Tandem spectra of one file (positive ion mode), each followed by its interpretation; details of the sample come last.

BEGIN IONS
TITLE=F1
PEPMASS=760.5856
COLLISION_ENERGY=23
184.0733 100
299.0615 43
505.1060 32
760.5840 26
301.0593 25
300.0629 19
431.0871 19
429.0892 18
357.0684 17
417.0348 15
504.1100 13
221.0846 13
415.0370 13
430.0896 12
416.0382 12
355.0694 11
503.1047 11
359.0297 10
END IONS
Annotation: Tentative composition C42H83NO8P+. A better scan would help confirm this. The spectrum may be mixed. Retention 27.2 min.

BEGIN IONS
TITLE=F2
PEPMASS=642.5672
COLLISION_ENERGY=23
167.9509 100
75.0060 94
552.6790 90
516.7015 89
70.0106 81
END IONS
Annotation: Reads as inorganic or metal-containing ion. Estimated probability 0.65. Retention 27.8 min.

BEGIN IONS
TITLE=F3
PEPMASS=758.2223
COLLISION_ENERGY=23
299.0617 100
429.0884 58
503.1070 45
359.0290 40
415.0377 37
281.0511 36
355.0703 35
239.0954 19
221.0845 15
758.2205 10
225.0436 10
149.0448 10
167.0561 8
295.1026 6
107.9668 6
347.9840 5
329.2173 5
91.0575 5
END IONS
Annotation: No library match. No formula scored well. Retention 28.5 min.

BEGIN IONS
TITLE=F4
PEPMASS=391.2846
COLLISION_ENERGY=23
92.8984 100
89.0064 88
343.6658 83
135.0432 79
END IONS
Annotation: Tentative composition C24H39O4+. Much of the strong signal is not assigned to this ion. Retention 29.2 min.

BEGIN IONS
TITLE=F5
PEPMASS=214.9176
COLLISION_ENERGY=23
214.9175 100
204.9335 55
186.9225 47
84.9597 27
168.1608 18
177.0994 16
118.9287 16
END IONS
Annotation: Reads as inorganic or metal-containing ion. Estimated probability 0.80. Retention 30.0 min.

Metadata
Organism: Homo sapiens
Mass spectrometer: Thermo Orbitrap Exploris 240
This injection: strain: HFF-hTERT fibroblasts; time: 72 hours post infection; material: cultured fibroblast cells; treatment: HCMV infection (TB40/E-GFP); sample source: Primary human fibroblast cells (HFF); chromatography: Reversed phase; Phenomenex Kinetex C18 (100 x 2.1mm,2.6um)
Study: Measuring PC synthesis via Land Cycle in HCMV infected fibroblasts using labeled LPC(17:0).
